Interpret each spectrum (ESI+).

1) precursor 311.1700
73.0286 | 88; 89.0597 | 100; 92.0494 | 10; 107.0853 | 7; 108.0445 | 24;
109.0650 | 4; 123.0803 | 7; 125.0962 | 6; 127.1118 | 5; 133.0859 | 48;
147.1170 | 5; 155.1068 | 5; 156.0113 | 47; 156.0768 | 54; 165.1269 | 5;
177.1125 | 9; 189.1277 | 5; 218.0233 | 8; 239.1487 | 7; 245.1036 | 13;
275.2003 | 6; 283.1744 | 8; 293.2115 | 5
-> C13H27O8+; most likely C13H26O8 as [M+H]+. No structure assigned. Likely class: Carboxylic acids and derivatives. Eluted at 164 s.
Peak assignments: m/z 283.1744 C12H27O7+ (CO lost); m/z 239.1487 C10H23O6+ (C3H4O2 lost); m/z 177.1125 C8H17O4+; m/z 165.1269 C11H17O+; m/z 155.1068 C9H15O2+; m/z 147.1170 C11H15+; m/z 127.1118 C8H15O+; m/z 125.0962 C8H13O+; m/z 123.0803 C8H11O+; m/z 109.0650 C7H9O+; m/z 107.0853 C8H11+; m/z 89.0597 C4H9O2+; m/z 73.0286 C3H5O2+
Ranked candidates for C13H26O8 [M+H]+: O=COCCOCCOCCOCCOCCOCCO (0.53); O=C(O)CCOCCOCCOCCOCCOCCO (0.03); none of these (0.44)

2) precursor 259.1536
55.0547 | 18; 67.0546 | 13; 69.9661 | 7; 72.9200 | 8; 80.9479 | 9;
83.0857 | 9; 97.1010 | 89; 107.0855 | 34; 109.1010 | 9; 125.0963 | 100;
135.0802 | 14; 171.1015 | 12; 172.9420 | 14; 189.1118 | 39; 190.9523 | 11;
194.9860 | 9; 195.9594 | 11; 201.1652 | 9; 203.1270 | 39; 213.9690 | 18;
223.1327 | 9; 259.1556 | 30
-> C13H23O5+; most likely C13H22O5 as [M+H]+. No structure assigned. Eluted at 164 s.
Peak assignments: m/z 259.1556 C13H23O5+ (precursor); m/z 223.1327 C13H19O3+ (2 H2O lost); m/z 203.1270 C10H19O4+ (C3H4O lost); m/z 189.1118 C9H17O4+ (C4H6O lost); m/z 171.1015 C9H15O3+ (C4H8O2 lost); m/z 135.0802 C9H11O+; m/z 125.0963 C8H13O+; m/z 109.1010 C8H13+; m/z 107.0855 C8H11+; m/z 97.1010 C7H13+; m/z 83.0857 C6H11+; m/z 67.0546 C5H7+; m/z 55.0547 C4H7+
Ranked candidates for C13H22O5 [M+H]+: COC(=O)CCCCCCCC(=O)OCC1CO1 (in silico) (0.05); 9-[(3-methyloxiran-2-yl)methoxy]-9-oxononanoic acid, CC1OC1COC(=O)CCCCCCCC(=O)O (0.04); 10-(oxiran-2-ylmethoxy)-10-oxodecanoic acid, O=C(O)CCCCCCCCC(=O)OCC1CO1 (0.03); none of these (0.88)

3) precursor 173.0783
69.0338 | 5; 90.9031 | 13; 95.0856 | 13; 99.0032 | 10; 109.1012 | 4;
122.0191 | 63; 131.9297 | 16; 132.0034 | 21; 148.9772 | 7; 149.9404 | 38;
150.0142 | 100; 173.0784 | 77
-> Best ion formula, uncertain: C6H14NaO4+. Another ion of the same compound would help confirm this. Some main peaks are unassigned, so the spectrum may be mixed. Eluted at 164 s.

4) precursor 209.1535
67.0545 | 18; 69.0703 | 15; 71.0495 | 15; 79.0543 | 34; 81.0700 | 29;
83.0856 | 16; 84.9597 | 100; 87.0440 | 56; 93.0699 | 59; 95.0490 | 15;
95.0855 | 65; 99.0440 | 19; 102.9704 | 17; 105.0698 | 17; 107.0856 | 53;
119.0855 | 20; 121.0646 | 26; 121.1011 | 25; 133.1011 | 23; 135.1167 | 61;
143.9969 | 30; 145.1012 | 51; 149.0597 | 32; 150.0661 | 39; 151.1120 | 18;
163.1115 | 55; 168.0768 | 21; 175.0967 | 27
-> The ion is C13H21O2+. Eluted at 165 s.
Peak assignments: m/z 163.1115 C11H15O+ (C2H6O lost); m/z 151.1120 C10H15O+ (C3H6O lost); m/z 145.1012 C11H13+ (C2H8O2 lost); m/z 135.1167 C10H15+ (C3H6O2 lost); m/z 121.1011 C9H13+ (C4H8O2 lost); m/z 121.0646 C8H9O+ (C5H12O lost); m/z 119.0855 C9H11+ (C4H10O2 lost); m/z 107.0856 C8H11+; m/z 105.0698 C8H9+; m/z 99.0440 C5H7O2+; m/z 95.0855 C7H11+; m/z 95.0490 C6H7O+; m/z 93.0699 C7H9+; m/z 87.0440 C4H7O2+; m/z 83.0856 C6H11+; m/z 81.0700 C6H9+; m/z 79.0543 C6H7+; m/z 71.0495 C4H7O+; m/z 69.0703 C5H9+; m/z 67.0545 C5H7+

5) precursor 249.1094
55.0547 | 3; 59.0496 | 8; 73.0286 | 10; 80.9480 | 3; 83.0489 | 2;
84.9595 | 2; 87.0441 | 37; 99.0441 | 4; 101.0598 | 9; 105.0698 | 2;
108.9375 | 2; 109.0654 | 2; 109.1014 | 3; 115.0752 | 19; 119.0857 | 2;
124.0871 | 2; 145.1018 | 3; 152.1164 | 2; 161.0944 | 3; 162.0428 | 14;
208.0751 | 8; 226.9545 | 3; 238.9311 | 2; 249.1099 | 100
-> Best ion formula, uncertain: C12H18NaO4+. Eluted at 167 s.
Peak assignments: m/z 249.1099 C12H18NaO4+ (precursor); m/z 161.0944 C9H14NaO+ (C3H4O3 lost); m/z 145.1018 C11H13+; m/z 119.0857 C9H11+; m/z 115.0752 C6H11O2+; m/z 109.1014 C8H13+; m/z 109.0654 C7H9O+; m/z 105.0698 C8H9+; m/z 101.0598 C5H9O2+; m/z 99.0441 C5H7O2+; m/z 87.0441 C4H7O2+; m/z 83.0489 C5H7O+; m/z 73.0286 C3H5O2+; m/z 59.0496 C3H7O+; m/z 55.0547 C4H7+
Ranked candidates for C12H18O4 [M+Na]+: 1,3-Butyleneglycol dimethacrylate, C=C(C)C(=O)OCCC(C)OC(=O)C(=C)C (0.28); Dibutyl squarate, CCCCOc1c(OCCCC)c(=O)c1=O (0.11); 1,6-Bis(acryloyloxy)hexane, C=CC(=O)OCCCCCCOC(=O)C=C (0.03); none of these (0.58)

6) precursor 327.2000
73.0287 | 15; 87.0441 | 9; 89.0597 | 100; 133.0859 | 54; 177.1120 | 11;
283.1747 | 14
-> [M+H]+ of C14H30O8, probably heptaethylene glycol, OCCOCCOCCOCCOCCOCCOCCO. Likely class: Organooxygen compounds. Eluted at 168 s.
Peak assignments: m/z 283.1747 C12H27O7+ (C2H4O lost); m/z 177.1120 C8H17O4+; m/z 89.0597 C4H9O2+; m/z 87.0441 C4H7O2+; m/z 73.0287 C3H5O2+
Ranked candidates for C14H30O8 [M+H]+: heptaethylene glycol, OCCOCCOCCOCCOCCOCCOCCO (0.73); none of these (0.27)

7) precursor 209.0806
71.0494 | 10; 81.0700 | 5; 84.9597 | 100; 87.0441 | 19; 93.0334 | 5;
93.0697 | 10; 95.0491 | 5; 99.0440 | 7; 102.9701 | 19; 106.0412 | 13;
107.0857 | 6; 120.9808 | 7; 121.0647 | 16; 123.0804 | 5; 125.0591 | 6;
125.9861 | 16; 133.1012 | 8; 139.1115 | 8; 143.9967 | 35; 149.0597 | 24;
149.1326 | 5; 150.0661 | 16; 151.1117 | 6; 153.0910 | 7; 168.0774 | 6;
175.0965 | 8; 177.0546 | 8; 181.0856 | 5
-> The ion is C11H13O4+. A better scan would help confirm this. Some main peaks are unassigned, so the spectrum may be mixed. Eluted at 168 s.

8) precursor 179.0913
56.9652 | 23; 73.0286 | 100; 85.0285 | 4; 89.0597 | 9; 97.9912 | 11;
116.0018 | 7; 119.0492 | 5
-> Best ion formula, uncertain: C7H15O5+. Eluted at 169 s.
Peak assignments: m/z 89.0597 C4H9O2+ (C3H6O3 lost); m/z 85.0285 C4H5O2+ (C3H10O3 lost); m/z 73.0286 C3H5O2+
Ranked candidates for C7H14O5 [M+H]+: 2-[2-(2-hydroxyethoxy)ethoxy]ethyl formate, O=COCCOCCOCCO (0.40); none of these (0.60)

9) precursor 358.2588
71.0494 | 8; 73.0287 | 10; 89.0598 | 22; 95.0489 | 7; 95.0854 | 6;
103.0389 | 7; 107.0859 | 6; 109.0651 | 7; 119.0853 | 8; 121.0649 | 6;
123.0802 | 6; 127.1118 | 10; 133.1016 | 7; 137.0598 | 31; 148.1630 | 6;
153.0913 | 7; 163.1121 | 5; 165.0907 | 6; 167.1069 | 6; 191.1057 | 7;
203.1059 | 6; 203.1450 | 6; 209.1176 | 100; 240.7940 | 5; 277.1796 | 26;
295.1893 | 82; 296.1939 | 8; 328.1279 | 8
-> C19H36NO5+; most likely C19H32O5 as [M+NH4]+. No structure assigned. A better scan would help confirm this. Eluted at 169 s.
Peak assignments: m/z 295.1893 C17H27O4+ (C2H9NO lost); m/z 277.1796 C17H25O3+ (C2H11NO2 lost); m/z 191.1057 C12H15O2+; m/z 167.1069 C10H15O2+; m/z 165.0907 C10H13O2+; m/z 163.1121 C11H15O+; m/z 153.0913 C9H13O2+; m/z 137.0598 C8H9O2+; m/z 127.1118 C8H15O+; m/z 123.0802 C8H11O+; m/z 121.0649 C8H9O+; m/z 119.0853 C9H11+; m/z 109.0651 C7H9O+; m/z 107.0859 C8H11+; m/z 103.0389 C4H7O3+; m/z 95.0854 C7H11+; m/z 95.0489 C6H7O+; m/z 73.0287 C3H5O2+; m/z 71.0494 C4H7O+

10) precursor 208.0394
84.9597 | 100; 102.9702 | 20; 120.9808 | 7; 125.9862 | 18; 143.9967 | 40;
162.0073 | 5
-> Likely calcium adduct ion: CaC7H10N3O2+. Eluted at 170 s.

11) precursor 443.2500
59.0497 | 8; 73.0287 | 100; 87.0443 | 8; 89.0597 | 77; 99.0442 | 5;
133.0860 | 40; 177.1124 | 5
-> C19H39O11+; most likely C19H38O11 as [M+H]+. No structure assigned. Eluted at 170 s.
Peak assignments: m/z 177.1124 C8H17O4+; m/z 99.0442 C5H7O2+; m/z 89.0597 C4H9O2+; m/z 87.0443 C4H7O2+; m/z 73.0287 C3H5O2+; m/z 59.0497 C3H7O+
Ranked candidates for C19H38O11 [M+H]+: O=COCCOCCOCCOCCOCCOCCOCCOCCOCCO (in silico) (0.17); O=C(O)CCOCCOCCOCCOCCOCCOCCOCCOCCO (0.05); none of these (0.78)

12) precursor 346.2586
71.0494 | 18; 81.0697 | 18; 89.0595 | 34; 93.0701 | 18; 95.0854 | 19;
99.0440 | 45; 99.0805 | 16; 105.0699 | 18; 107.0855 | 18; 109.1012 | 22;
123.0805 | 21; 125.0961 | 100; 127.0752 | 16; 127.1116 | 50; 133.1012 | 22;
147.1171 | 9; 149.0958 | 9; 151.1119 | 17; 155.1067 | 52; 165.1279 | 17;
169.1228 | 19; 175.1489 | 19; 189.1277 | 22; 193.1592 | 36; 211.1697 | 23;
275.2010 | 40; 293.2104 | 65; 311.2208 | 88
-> C18H36NO5+; most likely C18H32O5 as [M+NH4]+. No structure assigned. Eluted at 171 s.
Peak assignments: m/z 311.2208 C18H31O4+ (H2O + NH3 lost); m/z 293.2104 C18H29O3+ (2 H2O + NH3 lost); m/z 275.2010 C18H27O2+ (H9NO3 lost); m/z 211.1697 C13H23O2+; m/z 189.1277 C13H17O+; m/z 175.1489 C13H19+; m/z 169.1228 C10H17O2+; m/z 165.1279 C11H17O+; m/z 155.1067 C9H15O2+; m/z 151.1119 C10H15O+; m/z 149.0958 C10H13O+; m/z 147.1171 C11H15+; m/z 127.1116 C8H15O+; m/z 127.0752 C7H11O2+; m/z 125.0961 C8H13O+; m/z 123.0805 C8H11O+; m/z 109.1012 C8H13+; m/z 107.0855 C8H11+; m/z 105.0699 C8H9+; m/z 99.0805 C6H11O+; m/z 99.0440 C5H7O2+; m/z 95.0854 C7H11+; m/z 93.0701 C7H9+; m/z 81.0697 C6H9+; m/z 71.0494 C4H7O+

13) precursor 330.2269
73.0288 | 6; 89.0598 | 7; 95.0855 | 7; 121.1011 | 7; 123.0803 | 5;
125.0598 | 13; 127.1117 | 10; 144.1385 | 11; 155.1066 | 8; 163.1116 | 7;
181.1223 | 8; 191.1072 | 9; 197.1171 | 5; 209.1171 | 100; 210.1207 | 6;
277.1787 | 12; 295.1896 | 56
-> C17H32NO5+; most likely C17H28O5 as [M+NH4]+. No structure assigned. Eluted at 172 s.
Peak assignments: m/z 295.1896 C17H27O4+ (H2O + NH3 lost); m/z 277.1787 C17H25O3+ (2 H2O + NH3 lost); m/z 197.1171 C11H17O3+; m/z 181.1223 C11H17O2+; m/z 163.1116 C11H15O+; m/z 155.1066 C9H15O2+; m/z 127.1117 C8H15O+; m/z 125.0598 C7H9O2+; m/z 123.0803 C8H11O+; m/z 121.1011 C9H13+; m/z 95.0855 C7H11+; m/z 73.0288 C3H5O2+

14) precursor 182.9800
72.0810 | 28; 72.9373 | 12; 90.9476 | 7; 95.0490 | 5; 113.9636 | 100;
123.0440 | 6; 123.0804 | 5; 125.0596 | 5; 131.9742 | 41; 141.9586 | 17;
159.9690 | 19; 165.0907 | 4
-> Likely inorganic or metal-containing ion. Eluted at 172 s.

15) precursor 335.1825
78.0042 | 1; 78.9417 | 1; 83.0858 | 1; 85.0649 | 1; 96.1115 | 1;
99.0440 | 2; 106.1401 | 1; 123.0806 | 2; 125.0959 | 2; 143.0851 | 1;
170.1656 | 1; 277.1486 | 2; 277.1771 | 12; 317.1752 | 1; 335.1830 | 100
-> Best ion formula, uncertain: C17H28NaO5+. Eluted at 172 s.
Peak assignments: m/z 335.1830 C17H28NaO5+ (precursor); m/z 277.1771 C15H26NaO3+ (C2H2O2 lost); m/z 143.0851 C11H11+; m/z 125.0959 C8H13O+; m/z 123.0806 C8H11O+; m/z 99.0440 C5H7O2+; m/z 85.0649 C5H9O+; m/z 83.0858 C6H11+

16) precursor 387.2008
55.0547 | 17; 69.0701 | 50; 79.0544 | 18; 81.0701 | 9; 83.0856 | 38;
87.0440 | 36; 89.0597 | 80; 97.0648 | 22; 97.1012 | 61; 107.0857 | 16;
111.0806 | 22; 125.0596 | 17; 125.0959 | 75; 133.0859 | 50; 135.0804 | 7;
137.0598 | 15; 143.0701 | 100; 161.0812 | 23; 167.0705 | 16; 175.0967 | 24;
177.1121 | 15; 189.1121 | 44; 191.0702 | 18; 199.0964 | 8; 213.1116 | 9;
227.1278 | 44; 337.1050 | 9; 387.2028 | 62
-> Best ion formula, uncertain: C19H31O8+. Another ion of the same compound would help confirm this. Eluted at 172 s.
Peak assignments: m/z 387.2028 C19H31O8+ (precursor); m/z 227.1278 C12H19O4+; m/z 213.1116 C11H17O4+; m/z 199.0964 C10H15O4+; m/z 191.0702 C11H11O3+; m/z 189.1121 C9H17O4+; m/z 177.1121 C8H17O4+; m/z 175.0967 C8H15O4+; m/z 167.0705 C9H11O3+; m/z 161.0812 C7H13O4+; m/z 143.0701 C7H11O3+; m/z 137.0598 C8H9O2+; m/z 135.0804 C9H11O+; m/z 125.0959 C8H13O+; m/z 125.0596 C7H9O2+; m/z 111.0806 C7H11O+; m/z 107.0857 C8H11+; m/z 97.1012 C7H13+; m/z 97.0648 C6H9O+; m/z 89.0597 C4H9O2+; m/z 87.0440 C4H7O2+; m/z 83.0856 C6H11+; m/z 81.0701 C6H9+; m/z 79.0544 C6H7+; m/z 69.0701 C5H9+; m/z 55.0547 C4H7+

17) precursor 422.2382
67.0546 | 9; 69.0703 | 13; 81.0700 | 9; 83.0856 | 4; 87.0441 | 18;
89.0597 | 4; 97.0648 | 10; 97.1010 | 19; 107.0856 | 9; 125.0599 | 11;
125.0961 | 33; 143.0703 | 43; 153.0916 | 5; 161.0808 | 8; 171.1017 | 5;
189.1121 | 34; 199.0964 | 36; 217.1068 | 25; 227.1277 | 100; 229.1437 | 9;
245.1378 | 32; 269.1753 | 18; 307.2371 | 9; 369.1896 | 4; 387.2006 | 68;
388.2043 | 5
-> Best ion formula, uncertain: C19H36NO9+. Eluted at 173 s.
Peak assignments: m/z 387.2006 C19H31O8+ (H2O + NH3 lost); m/z 369.1896 C19H29O7+ (2 H2O + NH3 lost); m/z 269.1753 C15H25O4+; m/z 245.1378 C12H21O5+; m/z 229.1437 C12H21O4+; m/z 227.1277 C12H19O4+; m/z 217.1068 C10H17O5+; m/z 199.0964 C10H15O4+; m/z 189.1121 C9H17O4+; m/z 171.1017 C9H15O3+; m/z 161.0808 C7H13O4+; m/z 153.0916 C9H13O2+; m/z 143.0703 C7H11O3+; m/z 125.0961 C8H13O+; m/z 125.0599 C7H9O2+; m/z 107.0856 C8H11+; m/z 97.1010 C7H13+; m/z 97.0648 C6H9O+; m/z 89.0597 C4H9O2+; m/z 87.0441 C4H7O2+; m/z 83.0856 C6H11+; m/z 81.0700 C6H9+; m/z 69.0703 C5H9+; m/z 67.0546 C5H7+

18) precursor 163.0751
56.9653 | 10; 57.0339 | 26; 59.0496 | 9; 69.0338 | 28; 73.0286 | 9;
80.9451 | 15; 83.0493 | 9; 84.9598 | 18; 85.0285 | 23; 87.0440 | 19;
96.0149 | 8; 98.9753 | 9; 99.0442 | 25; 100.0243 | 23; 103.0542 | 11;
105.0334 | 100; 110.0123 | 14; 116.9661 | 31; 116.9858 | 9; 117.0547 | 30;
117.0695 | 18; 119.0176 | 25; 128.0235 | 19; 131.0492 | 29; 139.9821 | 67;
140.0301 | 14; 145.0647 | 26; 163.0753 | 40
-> C10H11O2+; most likely C10H10O2 as [M+H]+. No structure assigned. Eluted at 174 s.
Peak assignments: m/z 163.0753 C10H11O2+ (precursor); m/z 145.0647 C10H9O+ (H2O lost); m/z 131.0492 C9H7O+ (CH4O lost); m/z 117.0695 C9H9+ (CH2O2 lost); m/z 105.0334 C7H5O+ (C3H6O lost); m/z 103.0542 C8H7+ (C2H4O2 lost); m/z 99.0442 C5H7O2+ (C5H4 lost); m/z 87.0440 C4H7O2+ (C6H4 lost); m/z 85.0285 C4H5O2+ (C6H6 lost); m/z 83.0493 C5H7O+ (C5H4O lost); m/z 73.0286 C3H5O2+ (C7H6 lost); m/z 69.0338 C4H5O+ (C6H6O lost); m/z 59.0496 C3H7O+; m/z 57.0339 C3H5O+
Ranked candidates for C10H10O2 [M+H]+: Benzoylacetone, CC(=O)CC(=O)c1ccccc1 (0.33); Allyl benzoate, C=CCOC(=O)c1ccccc1 (0.07); none of these (0.60)

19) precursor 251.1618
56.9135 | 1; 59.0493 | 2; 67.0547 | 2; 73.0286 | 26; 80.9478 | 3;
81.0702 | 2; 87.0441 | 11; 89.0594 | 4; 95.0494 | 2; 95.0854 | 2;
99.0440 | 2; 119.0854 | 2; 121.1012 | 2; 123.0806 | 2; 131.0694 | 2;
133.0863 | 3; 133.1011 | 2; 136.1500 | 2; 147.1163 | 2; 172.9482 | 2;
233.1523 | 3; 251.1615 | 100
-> Best ion formula, uncertain: C13H24NaO3+. A better scan would help confirm this. Eluted at 176 s.
Peak assignments: m/z 251.1615 C13H24NaO3+ (precursor); m/z 233.1523 C13H22NaO2+ (H2O lost); m/z 147.1163 C11H15+; m/z 131.0694 C6H11O3+; m/z 123.0806 C8H11O+; m/z 121.1012 C9H13+; m/z 119.0854 C9H11+; m/z 99.0440 C5H7O2+; m/z 95.0854 C7H11+; m/z 95.0494 C6H7O+; m/z 87.0441 C4H7O2+; m/z 81.0702 C6H9+; m/z 73.0286 C3H5O2+; m/z 67.0547 C5H7+; m/z 59.0493 C3H7O+

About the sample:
Source given for the study: environmental samples
Mass spectrometer: Q Exactive
Study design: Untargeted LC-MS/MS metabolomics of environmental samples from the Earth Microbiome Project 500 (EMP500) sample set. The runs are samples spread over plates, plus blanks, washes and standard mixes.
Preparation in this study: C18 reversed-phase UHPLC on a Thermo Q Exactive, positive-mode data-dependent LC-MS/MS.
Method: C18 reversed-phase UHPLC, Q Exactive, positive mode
Project: EMP 500 Metabolomics
Tags: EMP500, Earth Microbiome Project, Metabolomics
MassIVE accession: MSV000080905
